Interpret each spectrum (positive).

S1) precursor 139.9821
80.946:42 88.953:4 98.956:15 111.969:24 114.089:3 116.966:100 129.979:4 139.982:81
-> Reads as inorganic or metal-containing ion. Confidence 0.80. Retention time: 54 s.

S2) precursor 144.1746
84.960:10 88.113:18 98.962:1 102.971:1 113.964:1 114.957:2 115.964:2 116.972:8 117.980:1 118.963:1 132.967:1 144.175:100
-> Neutral losses: C4H8 to 88.113. Low-mass fragments fit 88.113 C5H14N+. No confident formula. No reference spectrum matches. Retention time: 51 s.

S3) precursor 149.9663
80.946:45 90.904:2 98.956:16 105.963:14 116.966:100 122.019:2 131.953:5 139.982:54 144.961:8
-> Reads as inorganic or metal-containing ion. Confidence 0.80. Retention time: 47 s.

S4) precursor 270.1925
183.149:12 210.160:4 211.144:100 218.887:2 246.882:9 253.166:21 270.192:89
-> Tentatively cyclo(L-Leu-Arg), CC(C)CC1NC(=O)C(CCCNC(=N)N)NC1=O or a related isomer (C12H23N5O2, [M+H]+). Class: Carboxylic acids and derivatives. Confidence 0.51. Retention time: 34 s.
Possible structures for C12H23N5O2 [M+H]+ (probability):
  cyclo(L-Leu-Arg), CC(C)CC1NC(=O)C(CCCNC(=N)N)NC1=O 36%
  CCC(C)C1NC(=O)C(CCCNC(=N)N)NC1=O (in silico) 8%
  none of these 56%
Annotated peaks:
  270.192 = precursor
  253.166 = C12H21N4O2+
  211.144 = C11H19N2O2+
  183.149 = C10H19N2O+

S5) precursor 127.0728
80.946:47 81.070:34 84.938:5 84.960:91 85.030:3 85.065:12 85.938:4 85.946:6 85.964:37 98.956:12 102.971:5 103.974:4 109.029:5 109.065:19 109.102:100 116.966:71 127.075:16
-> Low-mass fragments fit 85.065 C5H9O+. No confident formula. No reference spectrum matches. Retention time: 43 s.

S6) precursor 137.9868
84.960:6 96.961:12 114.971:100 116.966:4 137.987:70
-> Reads as inorganic or metal-containing ion. Confidence 0.80. Retention time: 37 s.

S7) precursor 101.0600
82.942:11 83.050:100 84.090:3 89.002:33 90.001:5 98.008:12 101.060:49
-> C5H9O2+; most likely C5H8O2 as [M+H]+. No structure assigned. Confidence 0.87. Retention time: 46 s.
Possible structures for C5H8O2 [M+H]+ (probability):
  Glutaraldehyde, O=CCCCC=O 14%
  3,3-Dimethylacrylic acid, CC(C)=CC(=O)O 3%
  none of these 83%
Annotated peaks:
  101.060 = precursor
  83.050 = C5H7O+

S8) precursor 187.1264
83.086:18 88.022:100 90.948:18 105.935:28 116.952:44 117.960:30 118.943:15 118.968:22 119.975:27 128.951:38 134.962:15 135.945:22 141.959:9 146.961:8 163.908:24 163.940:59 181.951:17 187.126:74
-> Ion formula probably C9H19N2S+. This spectrum alone may not be enough to confirm it. Much of the strong signal is not assigned to this ion. Retention time: 50 s.

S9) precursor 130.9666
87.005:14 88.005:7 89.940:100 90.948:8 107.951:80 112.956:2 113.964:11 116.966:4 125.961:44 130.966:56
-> Reads as inorganic or metal-containing ion. Confidence 0.80. Retention time: 51 s.

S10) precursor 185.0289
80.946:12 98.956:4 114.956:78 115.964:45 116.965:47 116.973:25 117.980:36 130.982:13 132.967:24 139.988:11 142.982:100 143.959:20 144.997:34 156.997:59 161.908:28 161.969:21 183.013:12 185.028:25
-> Reads as inorganic or metal-containing ion. Confidence 0.65. Retention time: 45 s.

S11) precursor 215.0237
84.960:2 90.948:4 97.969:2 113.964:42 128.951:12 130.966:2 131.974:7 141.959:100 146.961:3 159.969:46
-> Reads as inorganic or metal-containing ion. Confidence 0.80. Retention time: 52 s.

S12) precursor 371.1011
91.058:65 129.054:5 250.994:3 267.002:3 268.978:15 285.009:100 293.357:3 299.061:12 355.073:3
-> Reads as siloxane background ion. Confidence 0.95. Retention time: 44 s.

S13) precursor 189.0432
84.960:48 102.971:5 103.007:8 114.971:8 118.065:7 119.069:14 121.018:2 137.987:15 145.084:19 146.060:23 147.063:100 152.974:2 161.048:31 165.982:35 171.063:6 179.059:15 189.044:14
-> Neutral losses: CO to 161.048. No confident formula. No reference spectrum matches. Retention time: 44 s.

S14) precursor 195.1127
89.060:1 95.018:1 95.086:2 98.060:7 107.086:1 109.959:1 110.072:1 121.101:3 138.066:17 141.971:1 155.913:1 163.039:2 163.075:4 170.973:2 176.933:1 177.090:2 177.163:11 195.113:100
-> Ion formula probably C10H15N2O2+. This spectrum alone may not be enough to confirm it. Retention time: 39 s.

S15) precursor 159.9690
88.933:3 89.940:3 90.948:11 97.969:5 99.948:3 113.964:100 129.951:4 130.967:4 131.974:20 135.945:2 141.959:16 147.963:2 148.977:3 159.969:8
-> Reads as inorganic or metal-containing ion. Confidence 0.80. Retention time: 39 s.

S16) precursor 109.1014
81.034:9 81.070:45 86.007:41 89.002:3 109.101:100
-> Ion formula probably C8H13+. Retention time: 46 s.

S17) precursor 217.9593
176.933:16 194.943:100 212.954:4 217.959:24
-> Reads as inorganic or metal-containing ion. Confidence 0.80. Retention time: 47 s.

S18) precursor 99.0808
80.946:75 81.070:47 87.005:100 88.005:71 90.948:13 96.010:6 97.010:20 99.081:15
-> Neutral losses: H2O to 81.070. Low-mass fragments fit 81.070 C6H9+. No confident formula. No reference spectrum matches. Retention time: 48 s.

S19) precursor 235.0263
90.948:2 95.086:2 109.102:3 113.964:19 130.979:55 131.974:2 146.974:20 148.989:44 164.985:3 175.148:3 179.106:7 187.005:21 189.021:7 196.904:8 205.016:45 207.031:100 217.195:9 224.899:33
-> Likely iron adduct ion: FeC7H15O5+. Confidence 0.92. Retention time: 34 s.

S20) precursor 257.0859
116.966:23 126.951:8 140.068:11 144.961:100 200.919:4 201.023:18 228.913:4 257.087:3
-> Neutral losses: C4H8 to 201.023. Candidate ion formulas, none certain: C14H19Cl2+, score 0.22. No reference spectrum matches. Retention time: 54 s.

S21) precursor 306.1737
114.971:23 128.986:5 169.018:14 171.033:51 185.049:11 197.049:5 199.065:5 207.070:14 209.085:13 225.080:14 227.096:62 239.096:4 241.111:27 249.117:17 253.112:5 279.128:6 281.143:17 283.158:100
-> Reads as metal adduct ion. Confidence 0.81. Retention time: 54 s.

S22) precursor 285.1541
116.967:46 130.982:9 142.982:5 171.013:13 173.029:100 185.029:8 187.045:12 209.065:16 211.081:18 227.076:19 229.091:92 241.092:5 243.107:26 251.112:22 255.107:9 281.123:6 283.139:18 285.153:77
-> Neutral losses: C3H6 to 243.107, C4H8 to 229.091. No confident formula. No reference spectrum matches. Retention time: 54 s.

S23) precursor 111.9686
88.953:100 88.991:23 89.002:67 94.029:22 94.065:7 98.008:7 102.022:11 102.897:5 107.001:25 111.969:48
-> No confident formula. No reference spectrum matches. Retention time: 50 s.

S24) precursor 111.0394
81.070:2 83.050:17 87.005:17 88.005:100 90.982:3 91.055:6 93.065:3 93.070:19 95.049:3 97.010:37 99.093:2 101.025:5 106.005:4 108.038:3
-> No confident formula. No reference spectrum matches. Retention time: 34 s.

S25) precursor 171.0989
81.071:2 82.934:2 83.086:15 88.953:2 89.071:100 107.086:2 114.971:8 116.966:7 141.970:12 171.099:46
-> No confident formula. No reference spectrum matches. Retention time: 54 s.

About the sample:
Organism or sample type: Streptomyces albus
Mass spectrometer: Q Exactive
Preparation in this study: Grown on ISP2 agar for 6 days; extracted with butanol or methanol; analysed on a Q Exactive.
Medium: ISP2 agar
Strain: ATCC 21838
Time: 6 days
Project: Streptomyces albus ATCC 21838
